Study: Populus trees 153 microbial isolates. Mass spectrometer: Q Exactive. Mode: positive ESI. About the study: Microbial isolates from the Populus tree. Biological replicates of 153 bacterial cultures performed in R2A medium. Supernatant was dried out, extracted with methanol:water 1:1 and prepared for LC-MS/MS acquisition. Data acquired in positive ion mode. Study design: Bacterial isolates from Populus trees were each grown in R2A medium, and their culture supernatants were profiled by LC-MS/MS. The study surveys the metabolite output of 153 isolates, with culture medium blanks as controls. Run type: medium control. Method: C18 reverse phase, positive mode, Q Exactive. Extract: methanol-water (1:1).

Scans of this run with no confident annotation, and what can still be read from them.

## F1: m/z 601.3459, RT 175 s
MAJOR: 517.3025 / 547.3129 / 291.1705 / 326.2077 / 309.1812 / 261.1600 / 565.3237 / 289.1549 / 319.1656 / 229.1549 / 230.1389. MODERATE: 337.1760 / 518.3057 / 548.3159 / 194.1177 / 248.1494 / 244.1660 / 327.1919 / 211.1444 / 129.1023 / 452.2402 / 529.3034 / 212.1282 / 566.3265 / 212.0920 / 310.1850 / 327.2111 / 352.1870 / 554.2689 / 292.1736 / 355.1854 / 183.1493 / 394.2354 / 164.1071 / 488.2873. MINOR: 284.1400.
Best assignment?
Ion C28H49N4O10+, likely [M+H]+ of C28H48N4O10; structure open. Estimated probability 0.72.
Fragment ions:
164.1071 C10H14NO+
183.1493 C10H19N2O+
194.1177 C11H16NO2+
211.1444 C11H19N2O2+
212.0920 C10H14NO4+
212.1282 C11H18NO3+
229.1549 C11H21N2O3+
230.1389 C11H20NO4+
244.1660 C11H22N3O3+
248.1494 C11H22NO5+
261.1600 C15H21N2O2+
284.1400 C16H18N3O2+
289.1549 C16H21N2O3+
291.1705 C16H23N2O3+
309.1812 C16H25N2O4+
319.1656 C17H23N2O4+
326.2077 C16H28N3O4+
327.1919 C16H27N2O5+
337.1760 C17H25N2O5+
352.1870 C17H26N3O5+
355.1854 C17H27N2O6+
452.2402 C22H34N3O7+
488.2873 C24H42NO9+
529.3034 C28H41N4O6+ loss of H8O4
547.3129 C28H43N4O7+ loss of 3 H2O
565.3237 C28H45N4O8+ loss of 2 H2O

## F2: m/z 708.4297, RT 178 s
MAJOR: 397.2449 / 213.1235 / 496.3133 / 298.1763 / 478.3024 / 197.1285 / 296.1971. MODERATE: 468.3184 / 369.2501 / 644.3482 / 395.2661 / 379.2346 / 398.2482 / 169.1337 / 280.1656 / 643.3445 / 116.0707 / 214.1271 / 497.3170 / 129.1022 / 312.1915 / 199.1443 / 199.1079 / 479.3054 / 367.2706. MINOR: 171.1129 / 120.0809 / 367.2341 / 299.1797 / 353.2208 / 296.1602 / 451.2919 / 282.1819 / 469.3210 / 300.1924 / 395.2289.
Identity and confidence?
[M+H]+ of C34H57N7O9; probably CC(C)C(NC(=O)C(NC(=O)C1CCCN1C(=O)C(N)C(C)O)C(C)C)C(=O)NC(C(=O)N1CCCC1C(=O)N1CCCC1C(=O)O)C(C)C or a near isomer. Estimated probability 0.79.
Chance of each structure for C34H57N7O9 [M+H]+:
CC(C)C(NC(=O)C(NC(=O)C1CCCN1C(=O)C(N)C(C)O)C(C)C)C(=O)NC(C(=O)N1CCCC1C(=O)N1CCCC1C(=O)O)C(C)C, p=0.79
not listed, p=0.21
Fragment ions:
116.0707 C5H10NO2+
169.1337 C9H17N2O+
171.1129 C8H15N2O2+
197.1285 C10H17N2O2+
199.1079 C9H15N2O3+
199.1443 C10H19N2O2+
213.1235 C10H17N2O3+
280.1656 C14H22N3O3+
296.1971 C15H26N3O3+
298.1763 C14H24N3O4+
312.1915 C15H26N3O4+
379.2346 C19H31N4O4+
395.2661 C20H35N4O4+
496.3133 C24H42N5O6+

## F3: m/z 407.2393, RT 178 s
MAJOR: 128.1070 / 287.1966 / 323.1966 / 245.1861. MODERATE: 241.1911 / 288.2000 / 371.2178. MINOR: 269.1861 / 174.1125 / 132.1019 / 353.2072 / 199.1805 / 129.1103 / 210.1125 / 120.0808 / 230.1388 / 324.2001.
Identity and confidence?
Ion C18H35N2O8+, likely [M+H]+ of C18H34N2O8; structure open. Estimated probability 0.88.
Fragment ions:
128.1070 C7H14NO+
132.1019 C6H14NO2+
174.1125 C8H16NO3+
199.1805 C11H23N2O+
241.1911 C13H25N2O2+
245.1861 C12H25N2O3+
269.1861 C14H25N2O3+
287.1966 C14H27N2O4+
323.1966 C17H27N2O4+ loss of CH8O4
353.2072 C18H29N2O5+ loss of 3 H2O
371.2178 C18H31N2O6+ loss of 2 H2O

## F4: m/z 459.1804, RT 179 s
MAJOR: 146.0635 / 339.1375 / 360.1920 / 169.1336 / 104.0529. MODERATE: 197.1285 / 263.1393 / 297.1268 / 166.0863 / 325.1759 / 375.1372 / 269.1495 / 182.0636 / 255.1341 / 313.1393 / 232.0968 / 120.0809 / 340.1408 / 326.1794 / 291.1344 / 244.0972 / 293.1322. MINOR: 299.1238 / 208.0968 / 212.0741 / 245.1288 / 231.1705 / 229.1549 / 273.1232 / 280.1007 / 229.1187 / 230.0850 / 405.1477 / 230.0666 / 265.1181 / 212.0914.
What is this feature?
Ion C20H31N2O8S+, likely [M+H]+ of C20H30N2O8S; structure open. A better scan would help confirm this. Estimated probability 0.80.
Fragment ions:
104.0529 C4H10NS+
146.0635 C6H12NOS+
166.0863 C9H12NO2+
169.1336 C9H17N2O+
182.0636 C9H12NOS+
197.1285 C10H17N2O2+
208.0968 C11H14NO3+
212.0741 C10H14NO2S+
229.1549 C11H21N2O3+
231.1705 C11H23N2O3+
232.0968 C13H14NO3+
244.0972 C14H14NO3+
245.1288 C14H17N2O2+
255.1341 C12H19N2O4+
263.1393 C14H19N2O3+
269.1495 C13H21N2O4+
291.1344 C15H19N2O4+
293.1322 C15H21N2O2S+
297.1268 C14H21N2O3S+
299.1238 C13H19N2O6+
313.1393 C14H21N2O6+
325.1759 C16H25N2O5+
339.1375 C16H23N2O4S+
375.1372 C19H23N2O4S+ loss of CH8O4

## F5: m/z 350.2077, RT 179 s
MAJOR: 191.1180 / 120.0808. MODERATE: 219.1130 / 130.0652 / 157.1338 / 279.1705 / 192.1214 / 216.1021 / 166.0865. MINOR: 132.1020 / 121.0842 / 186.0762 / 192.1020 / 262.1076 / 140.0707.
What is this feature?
Tentatively Leu-Ala-Phe, CC(C)CC(N)C(=O)NC(C)C(=O)NC(Cc1ccccc1)C(=O)O or a related isomer (C18H27N3O4, [M+H]+). Estimated probability 0.51.
Fragment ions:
130.0652 C9H8N+
132.1020 C6H14NO2+
157.1338 C8H17N2O+
166.0865 C9H12NO2+
186.0762 C8H12NO4+
191.1180 C11H15N2O+
192.1020 C11H14NO2+
216.1021 C13H14NO2+
219.1130 C12H15N2O2+
262.1076 C14H16NO4+ loss of C4H12N2
279.1705 C15H23N2O3+ loss of C3H5NO

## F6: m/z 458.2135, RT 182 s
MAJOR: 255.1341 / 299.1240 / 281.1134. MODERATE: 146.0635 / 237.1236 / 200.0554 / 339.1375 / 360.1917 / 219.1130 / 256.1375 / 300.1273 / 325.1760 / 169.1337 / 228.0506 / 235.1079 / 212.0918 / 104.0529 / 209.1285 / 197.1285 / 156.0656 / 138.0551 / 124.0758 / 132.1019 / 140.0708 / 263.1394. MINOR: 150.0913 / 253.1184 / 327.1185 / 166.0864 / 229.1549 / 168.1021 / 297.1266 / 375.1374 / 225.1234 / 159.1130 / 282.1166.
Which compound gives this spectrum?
Best ion formula, uncertain: C20H32N3O9+. A better scan would help confirm this. Estimated probability 0.70.
Fragment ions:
124.0758 C7H10NO+
132.1019 C6H14NO2+
138.0551 C7H8NO2+
140.0708 C7H10NO2+
150.0913 C9H12NO+
156.0656 C7H10NO3+
166.0864 C9H12NO2+
168.1021 C9H14NO2+
169.1337 C9H17N2O+
197.1285 C10H17N2O2+
200.0554 C8H10NO5+
209.1285 C11H17N2O2+
212.0918 C10H14NO4+
219.1130 C12H15N2O2+
228.0506 C9H10NO6+
229.1549 C11H21N2O3+
235.1079 C12H15N2O3+
237.1236 C12H17N2O3+
253.1184 C12H17N2O4+
255.1341 C12H19N2O4+
263.1394 C14H19N2O3+
281.1134 C13H17N2O5+
299.1240 C13H19N2O6+
325.1760 C16H25N2O5+
327.1185 C14H19N2O7+
360.1917 C19H26N3O4+ loss of CH6O5

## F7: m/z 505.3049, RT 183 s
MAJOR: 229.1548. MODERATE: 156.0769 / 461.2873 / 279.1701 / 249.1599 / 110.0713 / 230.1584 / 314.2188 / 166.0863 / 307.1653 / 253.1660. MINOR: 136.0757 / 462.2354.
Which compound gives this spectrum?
By mass alone: 156.0769 C6H10N3O2+, 110.0713 C5H8N3+.

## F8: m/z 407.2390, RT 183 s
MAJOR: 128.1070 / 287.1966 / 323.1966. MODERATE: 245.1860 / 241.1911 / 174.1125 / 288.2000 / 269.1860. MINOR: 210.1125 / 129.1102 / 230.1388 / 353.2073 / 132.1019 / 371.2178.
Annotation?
Ion C18H35N2O8+, likely [M+H]+ of C18H34N2O8; structure open. Estimated probability 0.88.
Fragment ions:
128.1070 C7H14NO+
174.1125 C8H16NO3+
241.1911 C13H25N2O2+
245.1860 C12H25N2O3+
269.1860 C14H25N2O3+
287.1966 C14H27N2O4+
323.1966 C17H27N2O4+ loss of CH8O4

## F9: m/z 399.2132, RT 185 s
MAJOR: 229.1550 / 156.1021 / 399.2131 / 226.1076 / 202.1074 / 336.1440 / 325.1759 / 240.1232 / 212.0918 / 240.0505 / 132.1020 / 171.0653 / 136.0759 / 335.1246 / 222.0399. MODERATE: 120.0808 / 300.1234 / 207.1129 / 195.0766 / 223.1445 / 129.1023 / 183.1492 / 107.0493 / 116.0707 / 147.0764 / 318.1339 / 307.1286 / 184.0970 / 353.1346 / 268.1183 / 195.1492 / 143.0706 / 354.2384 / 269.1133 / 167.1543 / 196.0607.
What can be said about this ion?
Ion C19H31N2O7+, likely [M+H]+ of C19H30N2O7; structure open. A better scan would help confirm this. Estimated probability 0.81.
Fragment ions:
107.0493 C7H7O+
116.0707 C5H10NO2+
132.1020 C6H14NO2+
136.0759 C8H10NO+
143.0706 C7H11O3+
147.0764 C5H11N2O3+
156.1021 C8H14NO2+
167.1543 C10H19N2+
171.0653 C8H11O4+
183.1492 C10H19N2O+
184.0970 C9H14NO3+
195.0766 C9H11N2O3+
195.1492 C11H19N2O+
196.0607 C9H10NO4+
202.1074 C9H16NO4+
207.1129 C11H15N2O2+
212.0918 C10H14NO4+
223.1445 C12H19N2O2+
226.1076 C11H16NO4+
229.1550 C11H21N2O3+
240.0505 C10H10NO6+
240.1232 C12H18NO4+
268.1183 C13H18NO5+
269.1133 C12H17N2O5+
300.1234 C17H18NO4+ loss of C2H13NO3
318.1339 C17H20NO5+ loss of C2H11NO2
325.1759 C16H25N2O5+ loss of C3H6O2
336.1440 C17H22NO6+ loss of C2H9NO
399.2131 C19H31N2O7+ (precursor)

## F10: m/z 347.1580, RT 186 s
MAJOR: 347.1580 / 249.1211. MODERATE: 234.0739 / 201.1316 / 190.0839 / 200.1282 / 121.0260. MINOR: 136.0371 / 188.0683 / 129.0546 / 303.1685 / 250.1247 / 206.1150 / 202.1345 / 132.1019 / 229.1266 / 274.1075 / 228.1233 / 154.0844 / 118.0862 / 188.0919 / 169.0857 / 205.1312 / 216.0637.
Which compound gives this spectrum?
Ion C16H24N2NaO5+, likely [M+Na]+ of C16H24N2O5; structure open. Estimated probability 0.87.
Fragment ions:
121.0260 C5H6NaO2+
129.0546 C6H9O3+
132.1019 C6H14NO2+
136.0371 C5H7NNaO2+
188.0683 C9H11NNaO2+
190.0839 C9H13NNaO2+
200.1282 C10H18NO3+
206.1150 C10H17NNaO2+
234.0739 C10H13NNaO4+
249.1211 C11H18N2NaO3+ loss of C5H6O2
274.1075 C15H16NO4+ loss of CH8NNaO
303.1685 C15H24N2NaO3+ loss of CO2
347.1580 C16H24N2NaO5+ (precursor)

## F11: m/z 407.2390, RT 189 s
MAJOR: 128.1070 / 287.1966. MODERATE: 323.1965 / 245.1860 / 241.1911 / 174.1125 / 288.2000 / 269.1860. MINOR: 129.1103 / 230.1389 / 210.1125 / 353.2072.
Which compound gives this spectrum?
Ion C18H35N2O8+, likely [M+H]+ of C18H34N2O8; structure open. A better scan would help confirm this. Estimated probability 0.82.
Fragment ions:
128.1070 C7H14NO+
174.1125 C8H16NO3+
241.1911 C13H25N2O2+
245.1860 C12H25N2O3+
269.1860 C14H25N2O3+
287.1966 C14H27N2O4+
323.1965 C17H27N2O4+ loss of CH8O4

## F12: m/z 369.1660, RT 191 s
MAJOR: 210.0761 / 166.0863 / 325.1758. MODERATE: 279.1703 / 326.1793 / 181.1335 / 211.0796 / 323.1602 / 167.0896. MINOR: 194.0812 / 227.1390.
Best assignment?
Ion C17H25N2O7+, likely [M+H]+ of C17H24N2O7; structure open. Estimated probability 0.88.
Fragment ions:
166.0863 C9H12NO2+
181.1335 C10H17N2O+
210.0761 C10H12NO4+
279.1703 C15H23N2O3+ loss of C2H2O4
323.1602 C16H23N2O5+ loss of CH2O2
325.1758 C16H25N2O5+ loss of CO2

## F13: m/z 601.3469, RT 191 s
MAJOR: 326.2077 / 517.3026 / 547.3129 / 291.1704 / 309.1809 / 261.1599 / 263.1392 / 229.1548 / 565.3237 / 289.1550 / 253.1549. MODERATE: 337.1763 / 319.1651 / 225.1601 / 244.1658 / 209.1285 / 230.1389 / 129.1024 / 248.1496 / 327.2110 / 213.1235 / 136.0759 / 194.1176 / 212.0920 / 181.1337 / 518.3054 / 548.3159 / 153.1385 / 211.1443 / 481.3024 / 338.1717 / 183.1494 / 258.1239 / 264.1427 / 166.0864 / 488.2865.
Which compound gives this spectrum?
Best ion formula, uncertain: C28H49N4O10+. Estimated probability 0.76.
Fragment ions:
136.0759 C8H10NO+
153.1385 C9H17N2+
166.0864 C9H12NO2+
181.1337 C10H17N2O+
183.1494 C10H19N2O+
194.1176 C11H16NO2+
209.1285 C11H17N2O2+
211.1443 C11H19N2O2+
212.0920 C10H14NO4+
213.1235 C10H17N2O3+
225.1601 C12H21N2O2+
229.1548 C11H21N2O3+
230.1389 C11H20NO4+
244.1658 C11H22N3O3+
248.1496 C11H22NO5+
253.1549 C13H21N2O3+
258.1239 C14H16N3O2+
261.1599 C15H21N2O2+
263.1392 C14H19N2O3+
289.1550 C16H21N2O3+
291.1704 C16H23N2O3+
309.1809 C16H25N2O4+
319.1651 C17H23N2O4+
326.2077 C16H28N3O4+
337.1763 C17H25N2O5+
338.1717 C16H24N3O5+
488.2865 C24H42NO9+
547.3129 C28H43N4O7+ loss of 3 H2O
565.3237 C28H45N4O8+ loss of 2 H2O

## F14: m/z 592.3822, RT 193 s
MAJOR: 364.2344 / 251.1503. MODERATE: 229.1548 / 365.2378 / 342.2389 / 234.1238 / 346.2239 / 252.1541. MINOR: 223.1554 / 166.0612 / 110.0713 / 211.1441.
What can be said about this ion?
Tentatively CCC(C)C(NC(=O)C1CCCN1C(=O)C(Cc1cnc[nH]1)NC(=O)C(CC(C)C)NC(=O)C(N)CC(C)C)C(=O)O or a related isomer (C29H49N7O6, [M+H]+). Estimated probability 0.52.
Fragment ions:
166.0612 C7H8N3O2+
223.1554 C11H19N4O+
229.1548 C11H21N2O3+
234.1238 C12H16N3O2+
251.1503 C12H19N4O2+
342.2389 C17H32N3O4+
364.2344 C18H30N5O3+

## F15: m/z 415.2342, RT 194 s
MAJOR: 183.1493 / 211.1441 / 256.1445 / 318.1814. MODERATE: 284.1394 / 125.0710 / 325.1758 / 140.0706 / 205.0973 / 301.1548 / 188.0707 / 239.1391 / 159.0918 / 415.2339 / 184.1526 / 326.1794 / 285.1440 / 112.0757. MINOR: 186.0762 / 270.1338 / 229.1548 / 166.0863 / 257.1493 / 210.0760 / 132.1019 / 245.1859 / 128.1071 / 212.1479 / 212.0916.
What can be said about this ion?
Tentatively CC(C)CC(NC(=O)C1CCCN1)C(=O)NC(Cc1c[nH]c2ccccc12)C(=O)O or a related isomer (C22H30N4O4, [M+H]+). Estimated probability 0.51.
Fragment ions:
112.0757 C6H10NO+
125.0710 C6H9N2O+
140.0706 C7H10NO2+
159.0918 C10H11N2+
166.0863 C9H12NO2+
183.1493 C10H19N2O+
186.0762 C8H12NO4+
188.0707 C11H10NO2+
205.0973 C11H13N2O2+
211.1441 C11H19N2O2+
229.1548 C11H21N2O3+
239.1391 C12H19N2O3+
256.1445 C15H18N3O+
284.1394 C16H18N3O2+
301.1548 C17H21N2O3+
318.1814 C17H24N3O3+ loss of C5H7NO
415.2339 C22H31N4O4+ (precursor)

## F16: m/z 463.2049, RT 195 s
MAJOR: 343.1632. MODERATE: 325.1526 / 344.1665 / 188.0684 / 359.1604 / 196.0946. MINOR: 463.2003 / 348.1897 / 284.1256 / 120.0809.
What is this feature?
Ion C21H32N2NaO8+, likely [M+Na]+ of C21H32N2O8; structure open. Another ion of the same compound would help confirm this. Estimated probability 0.83.
Fragment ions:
188.0684 C9H11NNaO2+
196.0946 C8H15NNaO3+
325.1526 C17H22N2NaO3+
343.1632 C17H24N2NaO4+
359.1604 C19H23N2O5+
463.2003 C21H32N2NaO8+ (precursor)
